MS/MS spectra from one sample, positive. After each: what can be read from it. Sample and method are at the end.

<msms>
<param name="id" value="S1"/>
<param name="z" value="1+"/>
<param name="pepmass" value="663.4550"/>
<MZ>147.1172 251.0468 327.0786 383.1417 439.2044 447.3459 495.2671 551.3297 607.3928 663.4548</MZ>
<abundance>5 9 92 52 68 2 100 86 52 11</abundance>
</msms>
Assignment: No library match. Candidate ion formulas, none certain: C42H64O4P+ (100% of fragment height). If right, neutral C42H63O4P, [M+H]+. Under C42H64O4P+: peaks explained: 607.3928 C38H56O4P+, 551.3297 C34H48O4P+, 495.2671 C30H40O4P+, 439.2044 C26H32O4P+, 383.1417 C22H24O4P+, 327.0786 C18H16O4P+, 251.0468 C12H12O4P+, 147.1172 C11H15+. Neutral losses: C4H8 to 607.3928. tR 14.4 min.

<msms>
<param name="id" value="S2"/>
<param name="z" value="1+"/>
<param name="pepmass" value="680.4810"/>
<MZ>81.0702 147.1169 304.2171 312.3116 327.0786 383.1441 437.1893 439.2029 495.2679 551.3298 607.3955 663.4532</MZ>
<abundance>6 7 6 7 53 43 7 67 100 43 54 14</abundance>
<label>"C6H9+" "C11H15+" "" "" "C18H16O4P+" "" "" "C26H32O4P+" "C30H40O4P+" "C34H48O4P+" "C38H56O4P+" "C42H64O4P+"</label>
</msms>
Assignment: Likely Tris(2,4-di-tert-butylphenyl)phosphate, CC(C)(C)c1ccc(OP(=O)(Oc2ccc(C(C)(C)C)cc2C(C)(C)C)Oc2ccc(C(C)(C)C)cc2C(C)(C)C)c(C(C)(C)C)c1 (C42H63O4P, [M+NH4]+). Likely class: Organic phosphoric acids and derivatives. Confidence 0.83. tR 14.5 min.
Candidates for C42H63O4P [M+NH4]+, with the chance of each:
  Tris(2,4-di-tert-butylphenyl)phosphate, CC(C)(C)c1ccc(OP(=O)(Oc2ccc(C(C)(C)C)cc2C(C)(C)C)Oc2ccc(C(C)(C)C)cc2C(C)(C)C)c(C(C)(C)C)c1 0.83
  something else 0.17

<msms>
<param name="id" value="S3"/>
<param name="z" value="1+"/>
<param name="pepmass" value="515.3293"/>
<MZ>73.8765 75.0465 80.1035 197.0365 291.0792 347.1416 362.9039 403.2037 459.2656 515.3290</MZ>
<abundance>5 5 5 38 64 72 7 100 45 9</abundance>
<label>"" "" "" "C9H10O3P+" "C15H16O4P+" "C19H24O4P+" "" "C23H32O4P+" "C27H40O4P+" "C31H48O4P+ precursor"</label>
</msms>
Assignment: Likely formula C31H47O4P ([M+H]+, ion C31H48O4P+). Confidence 0.81. tR 14.5 min.

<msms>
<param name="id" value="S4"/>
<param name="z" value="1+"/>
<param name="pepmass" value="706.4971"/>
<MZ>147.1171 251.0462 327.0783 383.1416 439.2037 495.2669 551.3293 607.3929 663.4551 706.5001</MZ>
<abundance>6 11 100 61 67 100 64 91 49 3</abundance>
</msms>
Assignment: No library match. Candidate ion formulas, none certain: C44H69NO4P+ (91% of fragment height). Low-mass fragments fit 147.1171 C11H15+. tR 14.6 min.

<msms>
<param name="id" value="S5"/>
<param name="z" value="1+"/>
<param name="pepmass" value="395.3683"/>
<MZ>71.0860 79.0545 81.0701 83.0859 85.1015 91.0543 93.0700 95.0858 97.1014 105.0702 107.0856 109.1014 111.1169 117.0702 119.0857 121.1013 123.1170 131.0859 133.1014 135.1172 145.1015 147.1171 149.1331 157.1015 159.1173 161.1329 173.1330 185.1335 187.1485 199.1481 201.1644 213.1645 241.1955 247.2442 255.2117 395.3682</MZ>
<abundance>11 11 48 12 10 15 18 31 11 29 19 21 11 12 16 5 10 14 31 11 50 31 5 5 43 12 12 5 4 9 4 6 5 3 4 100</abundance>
<label>"C5H11+" "C6H7+" "C6H9+" "C6H11+" "C6H13+" "C7H7+" "C7H9+" "C7H11+" "C7H13+" "C8H9+" "C8H11+" "C8H13+" "C8H15+" "C9H9+" "C9H11+" "C9H13+" "C9H15+" "C10H11+" "C10H13+" "C10H15+" "C11H13+" "C11H15+" "C11H17+" "C12H13+" "C12H15+" "C12H17+" "C13H17+" "C14H17+" "C14H19+" "C15H19+" "C15H21+" "C16H21+" "C18H25+" "" "C19H27+" "C29H47+ precursor"</label>
</msms>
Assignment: Tentative composition C29H47+. Likely class: Steroids and steroid derivatives. Confidence 0.88. tR 14.6 min.
Candidates, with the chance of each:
  Ikshusterol, CCC(CCC(C)C1CCC2C3C(O)C=C4CC(O)CCC4(C)C3CCC12C)C(C)C as [M+H-2H2O]+ 0.19
  Stigmast-4-ene-3,6-diol, CCC(CCC(C)C1CCC2C3CC(O)C4=CC(O)CCC4(C)C3CCC12C)C(C)C as [M+H-2H2O]+ 0.04
  CCC(CCC(C)C1CCC2C3C=CC4=CC=CCC4(C)C3CCC12C)C(C)C as [M+H]+ 0.04
  something else 0.73

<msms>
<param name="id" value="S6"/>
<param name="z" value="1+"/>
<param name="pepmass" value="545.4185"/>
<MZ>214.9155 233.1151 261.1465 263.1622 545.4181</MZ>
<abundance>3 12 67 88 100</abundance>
<label>"" "C12H18NaO3+" "C14H22NaO3+" "C14H24NaO3+" "C32H58NaO5+ precursor"</label>
</msms>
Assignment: Tentative composition C32H58NaO5+. Confidence 0.76. tR 14.7 min.

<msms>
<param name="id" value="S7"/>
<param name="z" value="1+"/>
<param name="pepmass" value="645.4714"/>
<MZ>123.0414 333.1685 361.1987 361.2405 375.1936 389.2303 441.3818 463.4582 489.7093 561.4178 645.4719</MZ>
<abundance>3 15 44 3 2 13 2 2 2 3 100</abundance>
<label>"C5H8NaO2+" "" "C19H30NaO5+" "" "" "C21H34NaO5+" "" "" "" "C34H57O6+" "C37H66NaO7+ precursor"</label>
</msms>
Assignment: Tentative composition C37H66NaO7+. Confidence 0.73. tR 14.7 min.

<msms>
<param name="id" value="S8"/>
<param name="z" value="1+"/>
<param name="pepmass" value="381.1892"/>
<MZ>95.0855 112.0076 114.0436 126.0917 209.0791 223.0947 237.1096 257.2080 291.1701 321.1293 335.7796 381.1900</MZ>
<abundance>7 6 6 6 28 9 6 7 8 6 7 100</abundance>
<label>"C7H11+" "" "" "" "C9H14NaO4+" "C10H16NaO4+" "C11H18NaO4+" "" "" "" "" "C18H30NaO7+ precursor"</label>
</msms>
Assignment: Tentative composition C18H30NaO7+. A better scan would help confirm this. Confidence 0.86. tR 14.7 min.

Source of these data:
Sample origin: Solanum lycopersicum
MS platform: Q Exactive
Material: Mesocarp
Extract: methanol-water (1:1)
Method: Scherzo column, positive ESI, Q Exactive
Project: Tomato Endophyte Positive Mode
